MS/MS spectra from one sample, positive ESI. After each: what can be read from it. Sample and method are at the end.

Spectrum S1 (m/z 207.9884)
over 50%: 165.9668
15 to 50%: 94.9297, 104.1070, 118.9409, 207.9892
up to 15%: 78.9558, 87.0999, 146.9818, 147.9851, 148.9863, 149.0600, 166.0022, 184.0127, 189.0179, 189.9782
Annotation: Likely inorganic or metal-containing ion. RT 15 s.

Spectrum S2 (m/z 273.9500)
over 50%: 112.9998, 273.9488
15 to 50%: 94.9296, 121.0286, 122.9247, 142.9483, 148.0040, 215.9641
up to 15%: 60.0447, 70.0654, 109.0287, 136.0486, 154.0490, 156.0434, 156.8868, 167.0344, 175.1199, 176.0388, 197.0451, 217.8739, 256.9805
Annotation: Likely inorganic or metal-containing ion. This scan alone may not settle the call. RT 15 s.

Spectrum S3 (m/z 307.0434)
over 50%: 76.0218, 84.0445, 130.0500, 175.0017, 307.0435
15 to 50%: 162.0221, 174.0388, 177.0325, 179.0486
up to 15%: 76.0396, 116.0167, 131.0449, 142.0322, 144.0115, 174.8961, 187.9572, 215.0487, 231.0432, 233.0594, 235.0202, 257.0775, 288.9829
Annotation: Precursor loses C5H8O4 to 175.0017. By mass alone: 130.0500 C5H8NO3+, 84.0445 C4H6NO+, 76.0396 C2H6NO2+. RT 16 s.

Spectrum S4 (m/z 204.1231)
over 50%: 85.0285 [C4H5O2+]
15 to 50%: 60.0812 [C3H10N+], 112.1120 [C7H14N+], 129.1385, 204.1231 [precursor]
up to 15%: 84.0809 [C5H10N+], 113.1154, 130.1422, 144.1019, 145.0495 [C6H9O4+]
Annotation: Tentatively Acetylcarnitine, CC(=O)OC(CC(=O)O)C[N+](C)(C)C or a related isomer (C9H18NO4, [M]+). RT 16 s.
Structure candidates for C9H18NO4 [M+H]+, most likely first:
0.30 Acetylcarnitine, CC(=O)OC(CC(=O)O)C[N+](C)(C)C
0.70 other

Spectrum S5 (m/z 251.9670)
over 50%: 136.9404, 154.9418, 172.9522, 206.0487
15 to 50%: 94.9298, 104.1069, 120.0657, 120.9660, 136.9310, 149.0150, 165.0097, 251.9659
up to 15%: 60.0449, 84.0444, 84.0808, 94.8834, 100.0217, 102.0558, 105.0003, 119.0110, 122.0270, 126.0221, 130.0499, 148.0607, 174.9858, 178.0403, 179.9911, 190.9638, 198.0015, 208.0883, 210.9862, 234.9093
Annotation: Unknown. RT 17 s.

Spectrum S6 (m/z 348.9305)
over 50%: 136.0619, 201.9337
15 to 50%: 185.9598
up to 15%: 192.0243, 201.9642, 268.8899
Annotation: Likely inorganic or metal-containing ion. RT 17 s.

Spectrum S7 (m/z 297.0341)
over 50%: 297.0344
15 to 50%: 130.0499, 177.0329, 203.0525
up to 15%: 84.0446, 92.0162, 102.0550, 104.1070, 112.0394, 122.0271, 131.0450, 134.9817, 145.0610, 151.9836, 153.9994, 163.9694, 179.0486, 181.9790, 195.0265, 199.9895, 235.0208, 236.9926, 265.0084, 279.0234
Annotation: Tentative composition C7H15NaO9P+. This ion alone may not settle the call. RT 18 s.

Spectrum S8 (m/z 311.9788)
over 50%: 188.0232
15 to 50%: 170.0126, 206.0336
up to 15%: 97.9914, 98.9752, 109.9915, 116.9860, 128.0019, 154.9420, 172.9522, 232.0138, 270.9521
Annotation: Likely metal adduct ion. RT 19 s.

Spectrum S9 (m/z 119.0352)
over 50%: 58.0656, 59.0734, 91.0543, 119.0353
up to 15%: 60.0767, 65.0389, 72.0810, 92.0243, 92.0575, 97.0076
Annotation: The ion is C5H3N4+. This ion alone may not settle the call. RT 21 s.

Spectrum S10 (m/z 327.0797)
over 50%: 198.0373 [C6H9NNaO5+], 327.0797 [precursor]
15 to 50%: 152.0318 [C5H7NNaO3+], 170.0425 [C5H9NNaO4+], 180.0268 [C6H7NNaO4+]
up to 15%: 70.0654 [C4H8N+], 309.0690 [C11H14N2NaO7+]
Annotation: Likely spaglumic acid, CC(=O)NC(CC(=O)O)C(=O)NC(CCC(=O)O)C(=O)O or a close isomer (C11H16N2O8, [M+Na]+). Likely class: Carboxylic acids and derivatives. RT 21 s.
Structure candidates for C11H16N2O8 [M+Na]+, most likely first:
0.83 spaglumic acid, CC(=O)NC(CC(=O)O)C(=O)NC(CCC(=O)O)C(=O)O
0.09 CC(=O)NC(CC(=O)NC(CCC(=O)O)C(=O)O)C(=O)O
0.08 other

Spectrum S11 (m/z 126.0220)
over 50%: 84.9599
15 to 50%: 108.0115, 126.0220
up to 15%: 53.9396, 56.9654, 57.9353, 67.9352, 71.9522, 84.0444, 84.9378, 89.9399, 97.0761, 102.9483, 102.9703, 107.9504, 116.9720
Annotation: [M+H]+ of C2H7NO3S: Taurine, NCCS(=O)(=O)O. Much of the strong signal is not assigned to this ion. RT 25 s.

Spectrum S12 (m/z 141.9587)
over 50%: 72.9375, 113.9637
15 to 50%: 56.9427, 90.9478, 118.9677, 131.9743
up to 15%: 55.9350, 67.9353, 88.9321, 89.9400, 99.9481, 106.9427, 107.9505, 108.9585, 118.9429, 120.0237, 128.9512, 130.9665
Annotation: Likely inorganic or metal-containing ion. RT 25 s.

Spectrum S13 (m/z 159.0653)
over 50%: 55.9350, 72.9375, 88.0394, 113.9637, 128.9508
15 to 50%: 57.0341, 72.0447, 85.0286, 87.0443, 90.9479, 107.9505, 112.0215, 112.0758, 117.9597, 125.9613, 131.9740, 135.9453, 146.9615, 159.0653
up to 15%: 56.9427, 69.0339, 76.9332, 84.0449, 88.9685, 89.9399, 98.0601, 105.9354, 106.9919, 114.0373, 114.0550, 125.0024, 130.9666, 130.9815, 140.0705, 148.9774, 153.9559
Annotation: Tentative composition C7H11O4+. This scan alone may not settle the call. Much of the strong signal is not assigned to this ion. RT 25 s.

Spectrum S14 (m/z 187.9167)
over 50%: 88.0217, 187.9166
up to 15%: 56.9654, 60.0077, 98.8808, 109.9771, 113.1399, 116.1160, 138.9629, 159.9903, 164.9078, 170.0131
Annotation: Likely inorganic or metal-containing ion. This scan alone may not settle the call. RT 26 s.

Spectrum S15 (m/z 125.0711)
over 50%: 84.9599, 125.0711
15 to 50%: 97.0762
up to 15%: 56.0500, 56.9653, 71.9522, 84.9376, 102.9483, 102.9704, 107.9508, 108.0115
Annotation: Likely formula C6H8N2O ([M+H]+, ion C6H9N2O+). RT 27 s.

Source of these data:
Organism: Mus musculus
MS platform: Q Exactive
Preparation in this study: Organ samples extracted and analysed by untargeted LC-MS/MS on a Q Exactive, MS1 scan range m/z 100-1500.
Sex: female
Study: ABX 3D Mouse Plates 22-28
Accession: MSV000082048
